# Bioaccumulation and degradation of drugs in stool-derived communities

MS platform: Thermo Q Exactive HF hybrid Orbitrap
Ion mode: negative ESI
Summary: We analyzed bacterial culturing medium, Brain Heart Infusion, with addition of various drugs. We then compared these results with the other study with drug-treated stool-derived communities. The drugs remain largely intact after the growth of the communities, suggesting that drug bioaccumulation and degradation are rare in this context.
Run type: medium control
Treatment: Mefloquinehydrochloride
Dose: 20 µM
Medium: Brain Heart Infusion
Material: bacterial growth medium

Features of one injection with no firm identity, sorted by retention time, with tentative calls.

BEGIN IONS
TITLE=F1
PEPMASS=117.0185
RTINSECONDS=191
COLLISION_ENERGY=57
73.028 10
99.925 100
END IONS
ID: The ion is C4H5O4-. The spectrum may be mixed.

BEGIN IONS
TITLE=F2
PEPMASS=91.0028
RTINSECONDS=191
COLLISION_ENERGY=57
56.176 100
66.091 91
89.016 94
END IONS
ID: Ion formula probably C2H3O4-. May be an in-source fragment. Some main peaks are unassigned, so the spectrum may be mixed.

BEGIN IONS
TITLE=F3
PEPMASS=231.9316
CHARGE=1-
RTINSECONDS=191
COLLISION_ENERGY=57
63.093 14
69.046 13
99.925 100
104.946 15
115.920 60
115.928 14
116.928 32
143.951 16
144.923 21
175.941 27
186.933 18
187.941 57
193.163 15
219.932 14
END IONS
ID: Likely inorganic or metal-containing ion. (p = 0.80)

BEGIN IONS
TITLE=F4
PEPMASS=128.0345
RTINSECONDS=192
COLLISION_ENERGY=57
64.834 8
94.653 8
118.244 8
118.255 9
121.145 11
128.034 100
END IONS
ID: The ion is C5H6NO3-. This scan alone may not settle the call.

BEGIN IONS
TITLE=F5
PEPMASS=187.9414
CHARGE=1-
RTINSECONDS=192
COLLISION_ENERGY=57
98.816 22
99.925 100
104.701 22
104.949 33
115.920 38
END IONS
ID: Likely inorganic or metal-containing ion. (p = 0.80)

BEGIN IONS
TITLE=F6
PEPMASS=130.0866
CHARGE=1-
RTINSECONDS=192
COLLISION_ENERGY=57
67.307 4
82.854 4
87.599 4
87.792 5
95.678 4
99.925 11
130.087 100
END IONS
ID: Ion formula probably C6H12NO2-. This scan alone may not settle the call.

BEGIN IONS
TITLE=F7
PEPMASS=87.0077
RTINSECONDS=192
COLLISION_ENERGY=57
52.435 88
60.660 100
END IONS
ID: Ion formula probably C3H3O3-. This ion alone may not settle the call. Some main peaks are unassigned, so the spectrum may be mixed.

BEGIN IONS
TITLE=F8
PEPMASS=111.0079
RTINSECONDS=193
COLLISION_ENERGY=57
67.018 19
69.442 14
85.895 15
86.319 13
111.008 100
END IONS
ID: The ion is C5H3O3-. This scan alone may not settle the call.
